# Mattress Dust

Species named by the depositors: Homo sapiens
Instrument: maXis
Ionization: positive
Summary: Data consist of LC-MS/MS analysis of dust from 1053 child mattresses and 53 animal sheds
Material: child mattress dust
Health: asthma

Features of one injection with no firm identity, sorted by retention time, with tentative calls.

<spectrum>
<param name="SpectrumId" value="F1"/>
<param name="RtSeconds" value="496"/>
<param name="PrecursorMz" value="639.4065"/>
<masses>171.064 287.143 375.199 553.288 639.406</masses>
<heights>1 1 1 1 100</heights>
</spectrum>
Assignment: Ion formula probably C33H60NaO10+.

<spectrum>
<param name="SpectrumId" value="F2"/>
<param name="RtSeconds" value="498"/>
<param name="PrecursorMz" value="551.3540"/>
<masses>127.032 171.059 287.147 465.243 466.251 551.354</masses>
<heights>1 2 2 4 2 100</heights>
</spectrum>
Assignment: C29H52NaO8+; most likely C29H52O8 as [M+Na]+. No structure assigned. A better scan would help confirm this.
Possible structures for C29H52O8 [M+Na]+ (probability): CCCCCCC(C)(C)c1ccc(OCCOCCOCCOCCOCCOCCOCCO)cc1 0.33 | none of these 0.67
Peaks: 551.354 precursor | 465.243 C23H38NaO8+ (C6H14 lost)

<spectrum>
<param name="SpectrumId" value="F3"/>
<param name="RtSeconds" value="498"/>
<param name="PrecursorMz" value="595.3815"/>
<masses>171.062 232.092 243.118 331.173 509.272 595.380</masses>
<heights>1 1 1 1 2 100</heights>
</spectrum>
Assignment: Ion formula probably C33H55O9+.
Possible structures for C33H54O9 [M+H]+ (probability): CC(C)CCC(O)C(C)C1C(OC2OC(CO)C(O)C(O)C2O)CC2C3CC=C4CC(O)CCC4(C)C3CC(=O)C21C 0.43 | none of these 0.57
Peaks: 595.380 precursor | 509.272 C27H41O9+ (C6H14 lost) | 331.173 C16H27O7+ | 243.118 C19H15+

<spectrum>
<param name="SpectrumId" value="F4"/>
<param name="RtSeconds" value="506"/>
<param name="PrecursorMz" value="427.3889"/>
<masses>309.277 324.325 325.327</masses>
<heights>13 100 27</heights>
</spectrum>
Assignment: [M+H]+ of C25H50N2O3; a weak lead is carboxymethyl-dimethyl-[3-(octadecanoylamino)propyl]azanium, CCCCCCCCCCCCCCCCCC(=O)NCCC[N+](C)(C)CC(=O)[O-] or something close to it.
Possible structures for C25H50N2O3 [M+H]+ (probability): carboxymethyl-dimethyl-[3-(octadecanoylamino)propyl]azanium, CCCCCCCCCCCCCCCCCC(=O)NCCC[N+](C)(C)CC(=O)[O-] 0.69 | CC(C)CCCCCCCCCCCCCCC(=O)NCCC[N+](C)(C)CC(=O)[O-] 0.06 | none of these 0.25
Peaks: 324.325 C21H42NO+ (C4H9NO2 lost) | 309.277 C20H37O2+ (C5H14N2O lost)

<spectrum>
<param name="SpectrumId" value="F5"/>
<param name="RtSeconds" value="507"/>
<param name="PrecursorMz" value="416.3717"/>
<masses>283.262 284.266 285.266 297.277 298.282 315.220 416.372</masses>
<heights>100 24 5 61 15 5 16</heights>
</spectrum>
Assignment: Ion formula probably C24H50NO4+.
Peaks: 416.372 precursor | 297.277 C19H37O2+ (C5H13NO2 lost) | 283.262 C18H35O2+ (C6H15NO2 lost)

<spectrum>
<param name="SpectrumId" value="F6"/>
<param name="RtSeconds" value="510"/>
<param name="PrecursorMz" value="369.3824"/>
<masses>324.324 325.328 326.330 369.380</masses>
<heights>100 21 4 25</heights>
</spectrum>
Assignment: [M+H]+ of C23H48N2O; probably Stearamidopropyl dimethylamine, CCCCCCCCCCCCCCCCCC(=O)NCCCN(C)C or a near isomer. Class: Fatty Acyls.
Possible structures for C23H48N2O [M+H]+ (probability): Stearamidopropyl dimethylamine, CCCCCCCCCCCCCCCCCC(=O)NCCCN(C)C 0.80 | none of these 0.20
Peaks: 369.380 precursor | 324.324 C21H42NO+ (C2H7N lost)

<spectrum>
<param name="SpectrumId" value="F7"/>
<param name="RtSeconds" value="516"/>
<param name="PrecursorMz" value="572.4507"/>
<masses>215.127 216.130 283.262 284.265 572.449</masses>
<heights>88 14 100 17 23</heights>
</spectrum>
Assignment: Ion formula probably C32H62NO7+.
Possible structures for C32H62NO7 [M]+ (probability): CCCCCCCCCCCCCCCC(=O)OCC[N+](C)(CCO)CCOC(=O)CCCCCCCC(=O)O (in silico) 0.14 | none of these 0.86
Peaks: 572.449 precursor | 283.262 C18H35O2+ | 215.127 C11H19O4+

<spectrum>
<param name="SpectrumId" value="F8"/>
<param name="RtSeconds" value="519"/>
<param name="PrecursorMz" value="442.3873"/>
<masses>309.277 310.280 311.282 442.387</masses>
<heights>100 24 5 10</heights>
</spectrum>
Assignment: Ion formula probably C26H52NO4+. A better scan would help confirm this.
Peaks: 442.387 precursor | 309.277 C20H37O2+ (C6H15NO2 lost)

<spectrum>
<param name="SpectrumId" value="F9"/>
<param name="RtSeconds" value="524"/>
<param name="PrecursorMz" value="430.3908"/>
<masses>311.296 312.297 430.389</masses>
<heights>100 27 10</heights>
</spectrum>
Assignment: [M]+ of C25H52NO4; a weak lead is bis(2-hydroxyethyl)-methyl-(2-octadecanoyloxyethyl)azanium, CCCCCCCCCCCCCCCCCC(=O)OCC[N+](C)(CCO)CCO or something close to it.
Possible structures (probability): bis(2-hydroxyethyl)-methyl-(2-octadecanoyloxyethyl)azanium, CCCCCCCCCCCCCCCCCC(=O)OCC[N+](C)(CCO)CCO as [M]+ 0.62 | 2-(2-prop-2-enoxyethoxy)ethyl octadecanoate, C=CCOCCOCCOC(=O)CCCCCCCCCCCCCCCCC as [M+NH4]+ 0.04 | 2-[2-[2-(methylamino)ethoxy]ethoxy]ethyl octadecanoate, CCCCCCCCCCCCCCCCCC(=O)OCCOCCOCCNC as [M+H]+ 0.03 | none of these 0.31
Peaks: 430.389 precursor | 311.296 C20H39O2+ (C5H13NO2 lost)

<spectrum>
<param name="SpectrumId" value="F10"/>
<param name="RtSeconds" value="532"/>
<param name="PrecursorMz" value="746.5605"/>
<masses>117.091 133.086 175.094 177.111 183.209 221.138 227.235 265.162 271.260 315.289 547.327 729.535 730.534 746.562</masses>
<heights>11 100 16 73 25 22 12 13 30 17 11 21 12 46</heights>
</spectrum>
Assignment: Ion formula probably C37H80NO13+.
Possible structures for C37H76O13 [M+NH4]+ (probability): CCCCCCCCCCCCCOCCOCCOCCOCCOCCOCCOCCOCCOCCOCCOCCOCCO 0.28 | CC(C)CCCCCCCCCCOCCOCCOCCOCCOCCOCCOCCOCCOCCOCCOCCOCCO 0.04 | CCCCCCC(CCCCC)COCCOCCOCCOCCOCCOCCOCCOCCOCCOCCOCCOCCO 0.03 | none of these 0.65
Peaks: 746.562 precursor | 730.534 C36H76NO13+ (CH4 lost) | 729.535 C37H77O13+ (NH3 lost) | 547.327 C24H51O13+ (C13H29N lost) | 315.289 C19H39O3+ | 271.260 C17H35O2+ | 265.162 C12H25O6+ | 227.235 C15H31O+ | 221.138 C10H21O5+ | 183.209 C13H27+ | 133.086 C6H13O3+ | 117.091 C6H13O2+

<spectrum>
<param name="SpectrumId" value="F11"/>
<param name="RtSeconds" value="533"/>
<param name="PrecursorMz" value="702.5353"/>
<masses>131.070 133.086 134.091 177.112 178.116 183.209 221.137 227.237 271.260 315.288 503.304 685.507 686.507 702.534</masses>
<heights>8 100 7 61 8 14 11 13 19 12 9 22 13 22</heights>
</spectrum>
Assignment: C35H76NO12+; most likely C35H72O12 as [M+NH4]+. No structure assigned. Class: Organooxygen compounds.
Possible structures for C35H72O12 [M+NH4]+ (probability): CCCCCCCCCCCCCOCCOCCOCCOCCOCCOCCOCCOCCOCCOCCOCCO 0.32 | CC(C)CCCCCCCCCCOCCOCCOCCOCCOCCOCCOCCOCCOCCOCCOCCO 0.04 | none of these 0.64
Peaks: 702.534 precursor | 686.507 C34H72NO12+ (CH4 lost) | 685.507 C35H73O12+ (NH3 lost) | 503.304 C22H47O12+ (C13H29N lost) | 315.288 C19H39O3+ | 271.260 C17H35O2+ | 227.237 C15H31O+ | 221.137 C10H21O5+ | 183.209 C13H27+ | 133.086 C6H13O3+ | 131.070 C6H11O3+

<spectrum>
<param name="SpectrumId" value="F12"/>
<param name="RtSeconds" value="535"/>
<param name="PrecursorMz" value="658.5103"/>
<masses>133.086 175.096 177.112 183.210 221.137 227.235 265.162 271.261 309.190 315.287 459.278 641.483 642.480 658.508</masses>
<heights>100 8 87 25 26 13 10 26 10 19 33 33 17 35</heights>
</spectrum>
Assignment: C33H72NO11+; most likely C33H68O11 as [M+NH4]+. No structure assigned. Class: Organooxygen compounds.
Possible structures for C33H68O11 [M+NH4]+ (probability): C13-Alcohol-10-ethoxylate, CCCCCCCCCCCCCOCCOCCOCCOCCOCCOCCOCCOCCOCCOCCO 0.26 | CC(C)CCCCCCCCCCOCCOCCOCCOCCOCCOCCOCCOCCOCCOCCO 0.09 | none of these 0.65
Peaks: 658.508 precursor | 642.480 C32H68NO11+ (CH4 lost) | 641.483 C33H69O11+ (NH3 lost) | 459.278 C20H43O11+ (C13H29N lost) | 315.287 C19H39O3+ | 309.190 C14H29O7+ | 271.261 C17H35O2+ | 265.162 C12H25O6+ | 227.235 C15H31O+ | 221.137 C10H21O5+ | 183.210 C13H27+ | 175.096 C8H15O4+ | 133.086 C6H13O3+

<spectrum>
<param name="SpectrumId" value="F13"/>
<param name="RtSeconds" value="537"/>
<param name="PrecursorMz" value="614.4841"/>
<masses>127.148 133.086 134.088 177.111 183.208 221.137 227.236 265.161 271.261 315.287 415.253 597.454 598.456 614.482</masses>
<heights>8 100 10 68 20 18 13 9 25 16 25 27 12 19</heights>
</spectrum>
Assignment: [M+NH4]+ of C31H64O10; a weak lead is CCCCCCCCCCCCCOCCOCCOCCOCCOCCOCCOCCOCCOCCO or something close to it. Class: Organooxygen compounds.
Possible structures for C31H64O10 [M+NH4]+ (probability): CCCCCCCCCCCCCOCCOCCOCCOCCOCCOCCOCCOCCOCCO 0.37 | CC(C)CCCCCCCCCCOCCOCCOCCOCCOCCOCCOCCOCCOCCO 0.06 | CCCCCCCCCCC(C)COCCOCCOCCOCCOCCOCCOCCOCCOCCO 0.04 | none of these 0.53
Peaks: 614.482 precursor | 597.454 C31H65O10+ (NH3 lost) | 415.253 C18H39O10+ (C13H29N lost) | 315.287 C19H39O3+ | 271.261 C17H35O2+ | 227.236 C15H31O+ | 221.137 C10H21O5+ | 133.086 C6H13O3+ | 127.148 C9H19+

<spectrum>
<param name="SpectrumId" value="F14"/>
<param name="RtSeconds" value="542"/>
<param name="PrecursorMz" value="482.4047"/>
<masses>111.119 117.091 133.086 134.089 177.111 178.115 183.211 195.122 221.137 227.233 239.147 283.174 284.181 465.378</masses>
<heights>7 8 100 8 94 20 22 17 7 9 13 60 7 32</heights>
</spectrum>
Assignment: C25H56NO7+; most likely C25H52O7 as [M+NH4]+. No structure assigned.
Possible structures for C25H52O7 [M+NH4]+ (probability): CCCCCCCCCCCCCOCCOCCOCCOCCOCCOCCO 0.24 | CCCCCCCCCCCC(C)OCCOCCOCCOCCOCCOCCO (in silico) 0.08 | none of these 0.68
Peaks: 465.378 C25H53O7+ (NH3 lost) | 283.174 C12H27O7+ (C13H29N lost) | 239.147 C10H23O6+ | 195.122 C8H19O5+ | 183.211 C13H27+ | 117.091 C6H13O2+

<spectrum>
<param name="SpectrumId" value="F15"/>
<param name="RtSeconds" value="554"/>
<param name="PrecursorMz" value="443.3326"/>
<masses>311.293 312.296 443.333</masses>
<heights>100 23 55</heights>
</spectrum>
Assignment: C23H48NaO6+; most likely C23H48O6 as [M+Na]+. No structure assigned. Class: Organooxygen compounds. This ion alone may not settle the call.
Peaks: 443.333 precursor | 311.293 C20H39O2+ (C3H9NaO4 lost)

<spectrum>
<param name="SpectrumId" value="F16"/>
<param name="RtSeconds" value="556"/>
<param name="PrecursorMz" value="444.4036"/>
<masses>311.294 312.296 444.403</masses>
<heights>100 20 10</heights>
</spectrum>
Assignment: Ion formula probably C26H54NO4+.
Possible structures for C26H54NO4 [M]+ (probability): CCCCCCCCCCCCCCCCCC(=O)OCC[N+](C)(C)CCOCCO (in silico) 0.11 | none of these 0.89
Peaks: 444.403 precursor | 311.294 C20H39O2+ (C6H15NO2 lost)

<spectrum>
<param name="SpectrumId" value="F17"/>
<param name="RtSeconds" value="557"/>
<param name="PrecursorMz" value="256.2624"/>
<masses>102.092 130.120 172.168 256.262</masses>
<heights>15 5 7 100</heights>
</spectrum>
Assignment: C16H34NO+; most likely C16H33NO as [M+H]+. No structure assigned.
Possible structures for C16H33NO [M+H]+ (probability): N-(9-methyldecyl)pentanamide, CCCCC(=O)NCCCCCCCCC(C)C 0.30 | N-hexyldecanamide, CCCCCCCCCC(=O)NCCCCCC 0.11 | N-undecylpentanamide, CCCCCCCCCCCNC(=O)CCCC 0.11 | none of these 0.48
Peaks: 256.262 precursor | 172.168 C10H22NO+ (C6H12 lost) | 102.092 C5H12NO+ (C11H22 lost)

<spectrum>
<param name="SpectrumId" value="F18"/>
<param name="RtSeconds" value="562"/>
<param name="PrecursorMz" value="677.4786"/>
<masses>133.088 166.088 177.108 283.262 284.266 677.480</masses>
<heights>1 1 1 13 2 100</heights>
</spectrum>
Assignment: C34H70NaO11+; most likely C34H70O11 as [M+Na]+. No structure assigned. This ion alone may not settle the call.
Peaks: 677.480 precursor | 283.262 C18H35O2+

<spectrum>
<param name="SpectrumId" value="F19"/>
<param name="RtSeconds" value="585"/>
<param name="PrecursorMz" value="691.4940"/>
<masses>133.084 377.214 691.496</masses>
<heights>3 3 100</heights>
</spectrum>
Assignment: C35H72NaO11+; most likely C35H72O11 as [M+Na]+. No structure assigned. This ion alone may not settle the call.

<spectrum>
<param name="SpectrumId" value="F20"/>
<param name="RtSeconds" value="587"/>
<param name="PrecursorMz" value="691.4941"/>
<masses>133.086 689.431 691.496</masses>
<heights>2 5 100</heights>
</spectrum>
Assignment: Ion formula probably C35H72NaO11+. A better scan would help confirm this.

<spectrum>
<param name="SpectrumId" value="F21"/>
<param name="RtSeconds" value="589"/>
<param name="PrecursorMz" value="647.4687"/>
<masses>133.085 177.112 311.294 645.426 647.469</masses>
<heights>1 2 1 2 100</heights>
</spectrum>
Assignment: C33H68NaO10+; most likely C33H68O10 as [M+Na]+. No structure assigned. A better scan would help confirm this.
Possible structures for C33H68O10 [M+Na]+ (probability): CCCCCCCCCCCCCCCOCCOCCOCCOCCOCCOCCOCCOCCOCCO 0.17 | CCCCCCCCCCCCOCC(C)OCC(C)OCC(C)OCCOCCOCCOCCOCCOCCO 0.07 | CCCCCCCCCCCCCOCCOCCOCCOCCOCCOCCOCCOCCOCCOCC 0.06 | none of these 0.70
Peaks: 647.469 precursor | 311.294 C20H39O2+ | 133.085 C6H13O3+

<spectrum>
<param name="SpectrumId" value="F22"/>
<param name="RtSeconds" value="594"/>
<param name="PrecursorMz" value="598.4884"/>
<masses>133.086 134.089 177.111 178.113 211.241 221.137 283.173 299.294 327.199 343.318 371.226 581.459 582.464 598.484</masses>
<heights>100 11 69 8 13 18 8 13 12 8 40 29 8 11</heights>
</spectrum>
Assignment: [M+NH4]+ of C31H64O9; a weak lead is CCCCCCCCCCCCCCCOCCOCCOCCOCCOCCOCCOCCOCCO or something close to it.
Possible structures for C31H64O9 [M+NH4]+ (probability): CCCCCCCCCCCCCCCOCCOCCOCCOCCOCCOCCOCCOCCO 0.41 | none of these 0.59
Peaks: 598.484 precursor | 581.459 C31H65O9+ (NH3 lost) | 371.226 C16H35O9+ | 299.294 C19H39O2+ | 283.173 C12H27O7+ | 211.241 C15H31+

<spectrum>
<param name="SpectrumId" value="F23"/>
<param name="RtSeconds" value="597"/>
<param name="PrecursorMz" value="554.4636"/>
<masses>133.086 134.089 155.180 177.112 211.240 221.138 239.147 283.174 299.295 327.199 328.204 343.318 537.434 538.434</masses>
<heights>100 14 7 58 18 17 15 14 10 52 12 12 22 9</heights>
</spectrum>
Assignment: [M+NH4]+ of C29H60O8; a weak lead is CCCCCCCCCCCCCCCOCCOCCOCCOCCOCCOCCOCCO or something close to it. Class: Organooxygen compounds.
Possible structures for C29H60O8 [M+NH4]+ (probability): CCCCCCCCCCCCCCCOCCOCCOCCOCCOCCOCCOCCO 0.55 | none of these 0.45
Peaks: 537.434 C29H61O8+ (NH3 lost) | 327.199 C14H31O8+ | 299.295 C19H39O2+ | 283.174 C12H27O7+ | 239.147 C10H23O6+ | 211.240 C15H31+ | 155.180 C11H23+

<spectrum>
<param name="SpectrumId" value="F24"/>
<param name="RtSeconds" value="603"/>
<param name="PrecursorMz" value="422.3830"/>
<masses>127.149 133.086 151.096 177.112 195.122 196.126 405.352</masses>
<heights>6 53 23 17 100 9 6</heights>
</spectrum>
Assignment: [M+NH4]+ of C23H48O5; a weak lead is 2-[2-[2-(2-pentadecoxyethoxy)ethoxy]ethoxy]ethanol, CCCCCCCCCCCCCCCOCCOCCOCCOCCO or something close to it. Class: Organooxygen compounds.
Possible structures for C23H48O5 [M+NH4]+ (probability): 2-[2-[2-(2-pentadecoxyethoxy)ethoxy]ethoxy]ethanol, CCCCCCCCCCCCCCCOCCOCCOCCOCCO 0.70 | none of these 0.30
Peaks: 195.122 C8H19O5+ | 151.096 C6H15O4+ | 127.149 C9H19+

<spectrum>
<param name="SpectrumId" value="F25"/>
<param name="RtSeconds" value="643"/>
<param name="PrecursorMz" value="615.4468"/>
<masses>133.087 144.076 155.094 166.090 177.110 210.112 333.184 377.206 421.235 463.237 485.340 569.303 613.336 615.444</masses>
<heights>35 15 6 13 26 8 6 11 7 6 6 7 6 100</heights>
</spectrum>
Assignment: The ion is C32H64NaO9+. This ion alone may not settle the call.

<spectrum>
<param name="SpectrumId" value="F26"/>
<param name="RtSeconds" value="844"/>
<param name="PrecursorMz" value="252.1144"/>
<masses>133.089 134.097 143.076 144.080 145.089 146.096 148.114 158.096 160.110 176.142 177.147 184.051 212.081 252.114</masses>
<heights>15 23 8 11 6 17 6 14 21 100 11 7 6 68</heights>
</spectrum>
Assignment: Ranked ion formulas (unconfirmed): C14H19ClNO+, score 0.35.

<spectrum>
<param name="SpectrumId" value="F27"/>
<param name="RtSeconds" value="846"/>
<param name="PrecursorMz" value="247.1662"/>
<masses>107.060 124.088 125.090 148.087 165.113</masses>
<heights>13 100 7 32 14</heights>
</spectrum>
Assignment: Ion formula probably C12H19N6+.
Peaks: 165.113 C8H13N4+ (C4H6N2 lost) | 148.087 C8H10N3+ (C4H9N3 lost) | 124.088 C6H10N3+ (C6H9N3 lost) | 107.060 C6H7N2+ (C6H12N4 lost)
